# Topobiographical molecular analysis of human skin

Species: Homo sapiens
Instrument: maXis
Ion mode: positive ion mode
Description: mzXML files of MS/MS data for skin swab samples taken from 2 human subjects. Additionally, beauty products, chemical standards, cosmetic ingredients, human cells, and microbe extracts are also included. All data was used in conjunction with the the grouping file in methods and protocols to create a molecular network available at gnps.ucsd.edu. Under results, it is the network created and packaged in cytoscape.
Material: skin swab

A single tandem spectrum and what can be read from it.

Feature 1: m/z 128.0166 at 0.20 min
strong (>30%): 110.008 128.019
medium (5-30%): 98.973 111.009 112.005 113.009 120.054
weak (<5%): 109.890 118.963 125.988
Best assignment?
Ion formula probably C5H6NOS+. This scan alone may not settle the call.
